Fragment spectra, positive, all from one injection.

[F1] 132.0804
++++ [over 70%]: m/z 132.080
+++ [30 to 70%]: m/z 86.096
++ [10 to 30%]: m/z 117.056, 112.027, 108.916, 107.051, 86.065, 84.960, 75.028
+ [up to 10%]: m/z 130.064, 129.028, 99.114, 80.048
The ion is C9H10N+. This scan alone may not settle the call. RT = 1.9 min

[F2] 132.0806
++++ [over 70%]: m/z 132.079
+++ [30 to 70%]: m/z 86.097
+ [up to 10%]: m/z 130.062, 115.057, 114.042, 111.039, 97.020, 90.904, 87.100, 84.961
The ion is C9H10N+. This scan alone may not settle the call. RT = 1.9 min

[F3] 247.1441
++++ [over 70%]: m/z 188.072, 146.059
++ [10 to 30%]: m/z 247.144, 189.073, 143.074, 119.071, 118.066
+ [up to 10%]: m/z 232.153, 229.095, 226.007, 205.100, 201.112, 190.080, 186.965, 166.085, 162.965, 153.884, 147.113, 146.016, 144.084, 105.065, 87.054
The ion is C14H19N2O2+. RT = 2.0 min

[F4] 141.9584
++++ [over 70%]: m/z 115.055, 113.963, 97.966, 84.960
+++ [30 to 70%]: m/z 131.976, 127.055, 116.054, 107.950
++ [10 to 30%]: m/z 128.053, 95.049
Neutral losses: CO to 113.963. RT = 2.0 min

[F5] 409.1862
++++ [over 70%]: m/z 205.099, 188.071 [C11H10NO2+]
++ [10 to 30%]: m/z 146.060 [C9H8NO+], 144.078
+ [up to 10%]: m/z 388.265, 363.017, 339.215, 325.098, 303.078, 268.074, 210.053, 209.064, 206.100, 203.054, 190.079, 181.062, 170.056 [C6H8N3O3+], 147.056, 143.070 [C7H11O3+], 132.080 [C9H10N+], 120.046, 118.066 [C8H8N+]
The ion is C22H25N4O4+. This scan alone may not settle the call. Confidence 0.95. RT = 2.0 min

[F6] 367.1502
++++ [over 70%]: m/z 349.139 [C17H21N2O6+ (loss of H2O)]
+++ [30 to 70%]: m/z 276.120, 229.095 [C10H15NO5+•], 188.073, 146.060 [C9H8NO+], 144.081 [C10H10N+]
++ [10 to 30%]: m/z 350.142, 332.118, 331.133, 281.050, 230.096, 218.067, 205.097 [C11H13N2O2+ (loss of C6H10O5)], 202.087 [C12H12NO2+ (loss of C5H11NO5)], 189.069 [C15H9+ (loss of C2H14N2O7)], 183.090, 182.057 [C9H10O4+•], 168.079 [C9H12O3+•], 157.088 [C11H11N+•], 156.079, 132.079, 130.065 [C9H8N+]
[M+H]+ of C17H22N2O7; a weak lead is 1-beta-D-Glucopyranosyl-L-tryptophan, NC(Cc1cn(C2OC(CO)C(O)C(O)C2O)c2ccccc12)C(=O)O or something close to it. Confidence 0.70. RT = 2.0 min.
Ranked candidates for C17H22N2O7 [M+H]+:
- 18% 1-beta-D-Glucopyranosyl-L-tryptophan, NC(Cc1cn(C2OC(CO)C(O)C(O)C2O)c2ccccc12)C(=O)O
- 11% Tryptophan 2-C-mannoside, NC(Cc1c(C2OC(CO)C(O)C(O)C2O)[nH]c2ccccc12)C(=O)O
- 71% not listed

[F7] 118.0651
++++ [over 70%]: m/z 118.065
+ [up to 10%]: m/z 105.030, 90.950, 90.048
Tentative composition C8H8N+. Possibly formed in the source. RT = 2.1 min

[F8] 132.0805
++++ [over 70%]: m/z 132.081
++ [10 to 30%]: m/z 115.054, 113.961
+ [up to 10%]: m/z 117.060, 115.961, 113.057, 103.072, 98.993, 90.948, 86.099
The ion is C9H10N+. This scan alone may not settle the call. RT = 1.9 min

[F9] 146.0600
++++ [over 70%]: m/z 146.060 [C9H8NO+ precursor]
+++ [30 to 70%]: m/z 118.064 [C8H8N+ (loss of CO)]
+ [up to 10%]: m/z 119.072, 91.054 [C7H7+ (loss of C2HNO)], 84.960
The ion is C9H8NO+. This scan alone may not settle the call. Confidence 0.98. RT = 2.1 min

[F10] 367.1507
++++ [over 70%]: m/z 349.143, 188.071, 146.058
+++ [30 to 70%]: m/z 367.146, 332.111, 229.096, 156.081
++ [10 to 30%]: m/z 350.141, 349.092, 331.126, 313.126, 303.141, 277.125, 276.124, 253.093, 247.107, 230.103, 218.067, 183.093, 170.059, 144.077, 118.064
The ion is C17H23N2O7+. RT = 2.0 min

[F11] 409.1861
++++ [over 70%]: m/z 205.097 [C11H13N2O2+], 188.071 [C11H10NO2+]
++ [10 to 30%]: m/z 367.090, 227.080, 146.061 [C9H8NO+]
+ [up to 10%]: m/z 371.023, 369.043, 358.242, 350.084, 339.221, 335.007, 282.081, 264.054, 211.069, 206.100, 205.010, 189.075, 170.057 [C6H8N3O3+], 146.042, 140.065, 118.064, 84.959
The ion is C22H25N4O4+. This scan alone may not settle the call. Confidence 0.96. RT = 2.0 min

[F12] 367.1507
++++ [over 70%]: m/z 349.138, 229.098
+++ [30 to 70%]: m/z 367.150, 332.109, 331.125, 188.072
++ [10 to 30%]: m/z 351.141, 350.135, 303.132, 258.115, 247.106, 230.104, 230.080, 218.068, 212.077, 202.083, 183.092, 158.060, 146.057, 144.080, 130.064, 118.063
Likely formula C17H22N2O7 ([M+H]+, ion C17H23N2O7+). RT = 2.0 min

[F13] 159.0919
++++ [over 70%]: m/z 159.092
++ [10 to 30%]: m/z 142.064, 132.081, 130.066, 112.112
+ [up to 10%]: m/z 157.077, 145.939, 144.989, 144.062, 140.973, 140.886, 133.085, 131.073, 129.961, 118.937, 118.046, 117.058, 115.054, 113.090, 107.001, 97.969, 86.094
The ion is C10H11N2+. This scan alone may not settle the call. RT = 2.1 min

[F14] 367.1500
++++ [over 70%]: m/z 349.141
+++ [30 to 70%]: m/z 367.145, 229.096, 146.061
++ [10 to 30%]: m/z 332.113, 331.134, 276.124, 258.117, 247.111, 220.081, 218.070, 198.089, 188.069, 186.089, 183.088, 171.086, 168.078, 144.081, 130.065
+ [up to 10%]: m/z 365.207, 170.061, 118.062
Likely formula C17H22N2O7 ([M+H]+, ion C17H23N2O7+). RT = 2.0 min

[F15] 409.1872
++++ [over 70%]: m/z 205.098, 188.070 [C9H8N4O+•]
+++ [30 to 70%]: m/z 146.058 [C7H6N4+•]
++ [10 to 30%]: m/z 227.080, 206.101, 189.071, 144.081 [C10H10N+]
+ [up to 10%]: m/z 339.219, 267.079, 264.110, 241.020, 231.135, 205.073 [C9H9N4O2+], 181.073 [C7H9N4O2+], 159.093, 148.067, 147.061, 118.064, 115.060
The ion is C22H25N4O4+. This scan alone may not settle the call. Confidence 0.92. RT = 2.0 min

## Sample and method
Species: Homo sapiens
Acquired on: maXis 4G
Preparation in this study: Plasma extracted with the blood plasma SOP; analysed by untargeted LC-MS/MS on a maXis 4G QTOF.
Study design: Blood plasma from a twin cohort with healthy individuals and patients with liver cirrhosis (NAFLD), plus mouse samples from germ-free and specific-pathogen-free animals, profiled by untargeted LC-MS metabolomics. The design supports comparing cirrhosis with healthy plasma.
Clinical group: healthy
Material: blood plasma
Study: Nobel twin study blood plasma
Accession: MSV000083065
